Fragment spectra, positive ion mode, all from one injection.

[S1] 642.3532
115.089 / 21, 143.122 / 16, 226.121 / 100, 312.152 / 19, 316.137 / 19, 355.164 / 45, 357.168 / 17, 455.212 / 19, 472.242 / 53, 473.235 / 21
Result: Ion formula probably C28H48N7O10+. This scan alone may not settle the call. (p = 0.58). tR 2.4 min.
Peaks:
355.164: C15H23N4O6+

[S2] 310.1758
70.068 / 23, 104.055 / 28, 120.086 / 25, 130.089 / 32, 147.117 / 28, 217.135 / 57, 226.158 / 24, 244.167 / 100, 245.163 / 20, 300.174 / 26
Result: Ion formula probably C19H21FN3+. This scan alone may not settle the call. Much of the strong signal is not assigned to this ion. tR 2.4 min.

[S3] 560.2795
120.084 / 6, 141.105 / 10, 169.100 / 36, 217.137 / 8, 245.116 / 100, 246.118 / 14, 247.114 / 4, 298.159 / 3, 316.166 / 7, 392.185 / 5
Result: [M+H]+ of C27H37N5O8; probably CC(N)C(=O)N1CCCC1C(=O)NC(Cc1ccccc1)C(=O)N1CCCC1C(=O)NC(CCC(=O)O)C(=O)O or a near isomer. (p = 0.76). tR 2.4 min.
Chance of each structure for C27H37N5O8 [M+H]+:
CC(N)C(=O)N1CCCC1C(=O)NC(Cc1ccccc1)C(=O)N1CCCC1C(=O)NC(CCC(=O)O)C(=O)O, p=76%
none of these, p=24%
Peaks:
169.100: C13H13+

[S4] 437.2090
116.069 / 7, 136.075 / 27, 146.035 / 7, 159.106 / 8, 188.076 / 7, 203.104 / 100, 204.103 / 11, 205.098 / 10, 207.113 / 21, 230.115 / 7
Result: Ion C20H29N4O7+, likely [M+H]+ of C20H28N4O7; structure open. This scan alone may not settle the call. (p = 0.75). tR 1.7 min.
Chance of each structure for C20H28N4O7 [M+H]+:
CC(NC(=O)C(N)Cc1ccc(O)cc1)C(=O)N1CCCC1C(=O)NC(CO)C(=O)O (in silico), p=7%
CC(N)C(=O)NC(Cc1ccc(O)cc1)C(=O)N1CCCC1C(=O)NC(CO)C(=O)O (in silico), p=5%
none of these, p=88%
Peaks:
136.075: C8H10NO+
146.035: C7H4N3O+
203.104: C8H15N2O4+
204.103: C12H14NO2+
205.098: C11H13N2O2+
207.113: C11H15N2O2+

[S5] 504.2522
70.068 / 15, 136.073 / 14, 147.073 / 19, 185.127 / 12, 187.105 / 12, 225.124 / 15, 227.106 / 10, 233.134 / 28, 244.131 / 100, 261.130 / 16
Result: Ion formula probably C24H34N5O7+. This scan alone may not settle the call. (p = 0.74). tR 1.8 min.
Chance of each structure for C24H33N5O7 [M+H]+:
NC(=O)CCC(NC(=O)C1CCCN1C(=O)C(Cc1ccc(O)cc1)NC(=O)C1CCCN1)C(=O)O (in silico), p=14%
none of these, p=86%
Peaks:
225.124: C11H17N2O3+
227.106: C15H15O2+
233.134: C18H17+
261.130: C19H17O+

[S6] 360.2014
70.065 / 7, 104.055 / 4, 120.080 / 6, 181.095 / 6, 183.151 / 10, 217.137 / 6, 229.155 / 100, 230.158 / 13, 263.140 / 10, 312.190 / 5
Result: Ion formula probably C17H30NO7+. The call may need more than this one scan. Much of the strong signal is not assigned to this ion. tR 2.3 min.

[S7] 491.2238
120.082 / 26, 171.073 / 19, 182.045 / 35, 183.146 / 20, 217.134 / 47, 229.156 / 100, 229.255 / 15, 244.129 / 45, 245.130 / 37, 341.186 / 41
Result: Ion formula probably C20H35N4O8S+. This scan alone may not settle the call. (p = 0.72). tR 2.0 min.
Peaks:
120.082: C8H10N+
182.045: C8H8NO4+
217.134: C13H17N2O+
244.129: C10H18N3O4+

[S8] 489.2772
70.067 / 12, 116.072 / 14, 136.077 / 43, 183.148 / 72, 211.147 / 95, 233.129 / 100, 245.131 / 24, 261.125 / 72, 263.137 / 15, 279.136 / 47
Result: [M+H]+ of C25H36N4O6; a weak lead is CC(C)CC(N)C(=O)N1CCCC1C(=O)NC(Cc1ccc(O)cc1)C(=O)N1CCCC1C(=O)O or something close to it. This scan alone may not settle the call. (p = 0.52). tR 2.4 min.
Chance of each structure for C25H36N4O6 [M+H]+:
CC(C)CC(N)C(=O)N1CCCC1C(=O)NC(Cc1ccc(O)cc1)C(=O)N1CCCC1C(=O)O, p=30%
CCC(C)C(N)C(=O)N1CCCC1C(=O)NC(Cc1ccc(O)cc1)C(=O)N1CCCC1C(=O)O (in silico), p=5%
none of these, p=65%
Peaks:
70.067: C4H8N+
116.072: C5H10NO2+
136.077: C8H10NO+
183.148: C10H19N2O+
211.147: C16H19+
233.129: C13H17N2O2+

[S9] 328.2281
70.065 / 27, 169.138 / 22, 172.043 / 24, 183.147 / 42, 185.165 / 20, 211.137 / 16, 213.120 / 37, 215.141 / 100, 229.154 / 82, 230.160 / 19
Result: Ion formula probably C21H30NO2+. The call may need more than this one scan. Much of the strong signal is not assigned to this ion. tR 2.2 min.

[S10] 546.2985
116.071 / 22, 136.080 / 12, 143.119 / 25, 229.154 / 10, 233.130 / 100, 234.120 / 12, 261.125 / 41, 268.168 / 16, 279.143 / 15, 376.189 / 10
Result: [M+H]+ of C27H39N5O7; a weak lead is CC(N)C(=O)NC(C(=O)N1CCCC1C(=O)NC(Cc1ccc(O)cc1)C(=O)N1CCCC1C(=O)O)C(C)C or something close to it. Likely class: Polypeptides. This scan alone may not settle the call. (p = 0.51). tR 2.4 min.
Chance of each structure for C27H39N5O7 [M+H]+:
CC(N)C(=O)NC(C(=O)N1CCCC1C(=O)NC(Cc1ccc(O)cc1)C(=O)N1CCCC1C(=O)O)C(C)C, p=26%
none of these, p=74%
Peaks:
116.071: C5H10NO2+
143.119: C7H15N2O+
229.154: C11H21N2O3+
234.120: C7H16N5O4+

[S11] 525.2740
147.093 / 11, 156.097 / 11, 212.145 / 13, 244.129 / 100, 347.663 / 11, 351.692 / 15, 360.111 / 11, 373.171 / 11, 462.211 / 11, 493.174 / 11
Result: Ion formula probably C23H37N6O8+. This scan alone may not settle the call. (p = 0.72). tR 2.2 min.
Peaks:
147.093: C9H11N2+
212.145: C15H18N+
244.129: C10H18N3O4+
373.171: C15H25N4O7+

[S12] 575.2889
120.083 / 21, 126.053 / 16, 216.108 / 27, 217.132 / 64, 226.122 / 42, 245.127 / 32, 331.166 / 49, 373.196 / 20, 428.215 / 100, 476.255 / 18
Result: [M+H]+ of C27H38N6O8; a weak lead is NC(=O)CCC(NC(=O)C1CCCN1C(=O)C1CCCN1C(=O)C(N)Cc1ccccc1)C(=O)NC(CO)C(=O)O or something close to it. This scan alone may not settle the call. (p = 0.70). tR 2.1 min.
Chance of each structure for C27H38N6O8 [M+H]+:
NC(=O)CCC(NC(=O)C1CCCN1C(=O)C1CCCN1C(=O)C(N)Cc1ccccc1)C(=O)NC(CO)C(=O)O, p=70%
none of these, p=30%
Peaks:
216.108: C7H14N5O3+
217.132: C13H17N2O+
226.122: C15H16NO+
476.255: C23H34N5O6+ loss of C4H5NO2

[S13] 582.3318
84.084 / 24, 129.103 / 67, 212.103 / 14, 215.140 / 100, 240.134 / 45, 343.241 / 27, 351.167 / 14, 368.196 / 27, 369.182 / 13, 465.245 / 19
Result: Ion C26H44N7O8+, likely [M+H]+ of C26H43N7O8; structure open. This scan alone may not settle the call. (p = 0.80). tR 1.8 min.
Chance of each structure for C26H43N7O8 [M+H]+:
CC(C)C(NC(=O)C1CCCN1C(=O)C(CCCCN)NC(=O)C(CCC(N)=O)NC(=O)C1CCC(=O)N1)C(=O)O (in silico), p=12%
none of these, p=88%
Peaks:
129.103: C6H13N2O+
212.103: C9H14N3O3+
240.134: C11H18N3O3+
343.241: C21H31N2O2+
351.167: C16H23N4O5+
368.196: C16H26N5O5+

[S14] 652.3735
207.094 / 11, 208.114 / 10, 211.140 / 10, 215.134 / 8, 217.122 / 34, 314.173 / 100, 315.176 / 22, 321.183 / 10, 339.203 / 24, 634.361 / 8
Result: Ion C30H50N7O9+, likely [M+H]+ of C30H49N7O9; structure open. This scan alone may not settle the call. (p = 0.83). tR 2.2 min.
Chance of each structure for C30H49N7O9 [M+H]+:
CC(C)CC(NC(=O)C1CCCN1C(=O)C(N)CCC(N)=O)C(=O)N1CCCC1C(=O)N1CCCC1C(=O)NC(C(=O)O)C(C)O (in silico), p=11%
none of these, p=89%
Peaks:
211.140: C6H19N4O4+
634.361: C30H48N7O8+ loss of H2O

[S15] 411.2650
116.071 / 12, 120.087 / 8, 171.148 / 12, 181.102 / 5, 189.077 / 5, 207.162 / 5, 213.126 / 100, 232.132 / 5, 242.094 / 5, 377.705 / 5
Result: [M+H]+ of C20H34N4O5; a weak lead is CC(C)C(N)C(=O)NC(C(=O)N1CCCC1C(=O)N1CCCC1C(=O)O)C(C)C or something close to it. This scan alone may not settle the call. (p = 0.63). tR 2.1 min.
Chance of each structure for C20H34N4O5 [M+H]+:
CC(C)C(N)C(=O)NC(C(=O)N1CCCC1C(=O)N1CCCC1C(=O)O)C(C)C, p=63%
CC(C)C(N)C(=O)N1CCCC1C(=O)OC(=O)C1CCCN1C(=O)C(N)C(C)C, p=3%
none of these, p=34%
Peaks:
116.071: C5H10NO2+
171.148: C9H19N2O+
181.102: C14H13+

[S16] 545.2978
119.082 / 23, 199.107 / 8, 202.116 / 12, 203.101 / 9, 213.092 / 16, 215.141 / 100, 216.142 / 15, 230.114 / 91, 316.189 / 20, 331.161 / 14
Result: Ion C23H41N6O9+, likely [M+H]+ of C23H40N6O9; structure open. This scan alone may not settle the call. (p = 0.73). tR 1.8 min.
Chance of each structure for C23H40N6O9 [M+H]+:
CC(C)C(NC(=O)C1CCCN1C(=O)C(NC(=O)C(CCC(N)=O)NC(=O)C(N)C(C)O)C(C)O)C(=O)O (in silico), p=14%
none of these, p=86%
Peaks:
119.082: C4H11N2O2+
199.107: C9H15N2O3+
230.114: C9H16N3O4+

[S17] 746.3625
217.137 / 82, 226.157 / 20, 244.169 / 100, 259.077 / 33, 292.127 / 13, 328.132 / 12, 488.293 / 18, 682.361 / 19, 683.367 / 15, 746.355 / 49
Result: Ion C35H52N7O9S+, likely [M+H]+ of C35H51N7O9S; structure open. (p = 0.81). tR 2.3 min.
Chance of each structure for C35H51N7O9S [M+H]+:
CS(=O)CCC(NC(=O)C1CCC(=O)N1)C(=O)N1CCCC1C(=O)NC(Cc1ccccc1)C(=O)N1CCCC1C(=O)NC(CCCCN)C(=O)O (in silico), p=19%
none of these, p=81%
Peaks:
217.137: C10H21N2OS+
244.169: C16H22NO+
746.355: C35H52N7O9S+ precursor

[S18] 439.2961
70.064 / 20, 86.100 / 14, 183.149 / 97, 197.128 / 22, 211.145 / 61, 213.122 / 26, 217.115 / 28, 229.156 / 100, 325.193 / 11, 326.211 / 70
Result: Ion C22H39N4O5+, likely [M+H]+ of C22H38N4O5; structure open. This scan alone may not settle the call. (p = 0.87). tR 2.3 min.
Chance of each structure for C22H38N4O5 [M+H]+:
CCC(C)C(N)C(=O)N1CCCC1C(=O)NC(CC(C)C)C(=O)N1CCCC1C(=O)O (in silico), p=6%
CC(C)CC(N)C(=O)N1CCCC1C(=O)NC(CC(C)C)C(=O)N1CCCC1C(=O)O (in silico), p=5%
CCC(C)C(NC(=O)C1CCCN1C(=O)C(N)CC(C)C)C(=O)N1CCCC1C(=O)O (in silico), p=3%
none of these, p=86%
Peaks:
70.064: C4H8N+
183.149: C10H19N2O+
197.128: C10H17N2O2+
211.145: C11H19N2O2+
229.156: C11H21N2O3+
325.193: C20H25N2O2+

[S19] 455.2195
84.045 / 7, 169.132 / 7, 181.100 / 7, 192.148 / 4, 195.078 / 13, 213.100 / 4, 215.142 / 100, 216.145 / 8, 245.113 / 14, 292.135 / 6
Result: Ion C20H31N4O8+, likely [M+H]+ of C20H30N4O8; structure open. This scan alone may not settle the call. (p = 0.70). tR 2.0 min.
Chance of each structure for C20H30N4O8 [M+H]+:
CC(C)C(NC(=O)C1CCCN1C(=O)C(CCC(=O)O)NC(=O)C1CCC(=O)N1)C(=O)O (in silico), p=14%
none of these, p=86%
Peaks:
84.045: C4H6NO+
169.132: C9H17N2O+
181.100: C14H13+
192.148: C11H18N3+
195.078: C9H11N2O3+
215.142: C15H19O+
245.113: C10H17N2O5+
292.135: C19H18NO2+

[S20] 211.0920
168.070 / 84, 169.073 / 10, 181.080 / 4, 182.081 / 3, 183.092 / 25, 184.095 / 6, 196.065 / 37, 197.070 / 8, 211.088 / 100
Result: Ion formula probably C10H15N2OS+. This ion alone may not settle the call. tR 1.8 min.

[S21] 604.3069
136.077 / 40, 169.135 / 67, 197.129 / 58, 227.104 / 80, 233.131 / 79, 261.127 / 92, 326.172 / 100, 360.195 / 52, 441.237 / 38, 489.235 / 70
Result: [M+H]+ of C29H41N5O9; probably beta-casochemotide-1, CC(C)C(NC(=O)C1CCCN1C(=O)C(N)Cc1ccc(O)cc1)C(=O)NC(CCC(=O)O)C(=O)N1CCCC1C(=O)O or a near isomer. (p = 0.74). tR 2.3 min.
Chance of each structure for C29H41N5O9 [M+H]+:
beta-casochemotide-1, CC(C)C(NC(=O)C1CCCN1C(=O)C(N)Cc1ccc(O)cc1)C(=O)NC(CCC(=O)O)C(=O)N1CCCC1C(=O)O, p=74%
none of these, p=26%
Peaks:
136.077: C8H10NO+
169.135: C9H17N2O+
197.129: C10H17N2O2+
261.127: C19H17O+
489.235: C24H33N4O7+

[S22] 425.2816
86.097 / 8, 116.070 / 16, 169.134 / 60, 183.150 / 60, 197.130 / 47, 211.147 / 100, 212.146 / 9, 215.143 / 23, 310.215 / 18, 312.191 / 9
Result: Ion C21H37N4O5+, likely [M+H]+ of C21H36N4O5; structure open. This scan alone may not settle the call. (p = 0.75). tR 2.4 min.
Chance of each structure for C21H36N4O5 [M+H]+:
CC(C)CC(N)C(=O)N1CCCC1C(=O)NC(C(=O)N1CCCC1C(=O)O)C(C)C (in silico), p=10%
CCC(C)C(N)C(=O)N1CCCC1C(=O)NC(C(=O)N1CCCC1C(=O)O)C(C)C (in silico), p=3%
none of these, p=87%
Peaks:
86.097: C5H12N+
116.070: C5H10NO2+
169.134: C9H17N2O+
183.150: C10H19N2O+
215.143: C15H19O+
312.191: C15H26N3O4+

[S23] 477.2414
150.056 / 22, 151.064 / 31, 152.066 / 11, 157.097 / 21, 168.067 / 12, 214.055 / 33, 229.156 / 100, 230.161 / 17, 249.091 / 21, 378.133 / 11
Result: Ion C20H37N4O7S+, likely [M+H]+ of C20H36N4O7S; structure open. This scan alone may not settle the call. (p = 0.81). tR 2.0 min.
Chance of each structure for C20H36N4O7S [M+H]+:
CCC(C)C(NC(=O)C1CCCN1C(=O)C(CCS(C)=O)NC(=O)C(N)C(C)O)C(=O)O (in silico), p=7%
CC(C)CC(NC(=O)C1CCCN1C(=O)C(CCS(C)=O)NC(=O)C(N)C(C)O)C(=O)O (in silico), p=3%
none of these, p=90%
Peaks:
150.056: C8H8NO2+
157.097: C7H13N2O2+
229.156: C11H21N2O3+
378.133: C14H24N3O7S+ loss of C6H13N

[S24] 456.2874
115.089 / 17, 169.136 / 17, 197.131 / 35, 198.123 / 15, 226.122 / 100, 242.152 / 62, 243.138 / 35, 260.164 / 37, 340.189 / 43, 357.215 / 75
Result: Ion C21H38N5O6+, likely [M+H]+ of C21H37N5O6; structure open. This scan alone may not settle the call. (p = 0.76). tR 2.4 min.
Peaks:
197.131: C15H17+
198.123: C9H16N3O2+
226.122: C15H16NO+
243.138: C16H19O2+
260.164: C16H22NO2+
357.215: C16H29N4O5+ loss of C5H9NO

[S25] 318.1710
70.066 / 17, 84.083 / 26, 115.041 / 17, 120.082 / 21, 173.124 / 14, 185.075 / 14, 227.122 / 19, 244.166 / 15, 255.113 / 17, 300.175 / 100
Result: Ion formula probably C18H24NO4+. This scan alone may not settle the call. Much of the strong signal is not assigned to this ion. tR 2.0 min.

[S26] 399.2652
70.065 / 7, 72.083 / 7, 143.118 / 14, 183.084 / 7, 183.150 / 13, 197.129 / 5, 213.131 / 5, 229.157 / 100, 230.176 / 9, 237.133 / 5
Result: Ion C19H35N4O5+, likely [M+H]+ of C19H34N4O5; structure open. This scan alone may not settle the call. (p = 0.71). tR 2.3 min.
Chance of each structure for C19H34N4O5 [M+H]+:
CCC(C)C(NC(=O)C1CCCN1C(=O)C(NC(=O)C(C)N)C(C)C)C(=O)O, p=10%
CCC(C)C(NC(=O)C1CCCN1C(=O)C(NC(=O)CN)C(C)CC)C(=O)O (in silico), p=3%
none of these, p=87%
Peaks:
70.065: C4H8N+
143.118: C7H15N2O+
183.150: C10H19N2O+
197.129: C10H17N2O2+
230.176: C12H24NO3+
237.133: C11H17N4O2+

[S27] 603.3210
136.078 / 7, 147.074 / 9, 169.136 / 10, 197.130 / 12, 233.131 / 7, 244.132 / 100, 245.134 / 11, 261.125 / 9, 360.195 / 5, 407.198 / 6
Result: [M+H]+ of C29H42N6O8; probably CC(C)C(N)C(=O)N1CCCC1C(=O)NC(Cc1ccc(O)cc1)C(=O)N1CCCC1C(=O)NC(CCC(N)=O)C(=O)O or a near isomer. Likely class: Polypeptides. (p = 0.76). tR 2.1 min.
Chance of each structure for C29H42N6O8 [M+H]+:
CC(C)C(N)C(=O)N1CCCC1C(=O)NC(Cc1ccc(O)cc1)C(=O)N1CCCC1C(=O)NC(CCC(N)=O)C(=O)O, p=76%
none of these, p=24%
Peaks:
407.198: C24H27N2O4+

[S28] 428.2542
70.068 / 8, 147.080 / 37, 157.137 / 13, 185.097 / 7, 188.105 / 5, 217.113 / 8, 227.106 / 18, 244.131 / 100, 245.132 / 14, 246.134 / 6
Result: Ion formula probably C19H34N5O6+. (p = 0.62). tR 1.8 min.
Chance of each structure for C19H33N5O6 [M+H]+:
CCC(C)C(NC(=O)C(C)N)C(=O)N1CCCC1C(=O)NC(CCC(N)=O)C(=O)O (in silico), p=9%
CC(C)CC(NC(=O)C(C)N)C(=O)N1CCCC1C(=O)NC(CCC(N)=O)C(=O)O (in silico), p=4%
none of these, p=87%
Peaks:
147.080: C10H11O+
185.097: C13H13O+
227.106: C15H15O2+
244.131: C10H18N3O4+

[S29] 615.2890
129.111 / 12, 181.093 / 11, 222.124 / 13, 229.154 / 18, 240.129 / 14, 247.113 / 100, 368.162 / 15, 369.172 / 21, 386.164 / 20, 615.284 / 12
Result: Ion C26H43N6O9S+, likely [M+H]+ of C26H42N6O9S; structure open. This scan alone may not settle the call. (p = 0.74). tR 2.0 min.
Chance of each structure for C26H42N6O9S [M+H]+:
CSCCC(NC(=O)C1CCCN1C(=O)C(CCC(=O)O)NC(=O)C(CCCCN)NC(=O)C1CCC(=O)N1)C(=O)O (in silico), p=17%
none of these, p=83%
Peaks:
181.093: C4H13N4O4+
222.124: C11H16N3O2+
229.154: C11H21N2O3+
615.284: C26H43N6O9S+ precursor

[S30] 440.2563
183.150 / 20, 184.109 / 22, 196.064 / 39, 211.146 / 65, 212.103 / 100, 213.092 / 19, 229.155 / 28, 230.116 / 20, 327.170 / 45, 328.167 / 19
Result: Ion C20H34N5O6+, likely [M+H]+ of C20H33N5O6; structure open. This scan alone may not settle the call. (p = 0.72). tR 2.0 min.
Peaks:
183.150: C10H19N2O+
184.109: C8H14N3O2+
212.103: C9H14N3O3+
213.092: C14H13O2+
229.155: C11H21N2O3+
328.167: C18H22N3O3+

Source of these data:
Organism: Pseudomonas aeruginosa
Acquired on: microTOF LC
Preparation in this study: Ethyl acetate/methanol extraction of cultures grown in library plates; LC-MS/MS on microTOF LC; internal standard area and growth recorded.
Strain: PA14
Extract: ethyl acetate/methanol
Genotype: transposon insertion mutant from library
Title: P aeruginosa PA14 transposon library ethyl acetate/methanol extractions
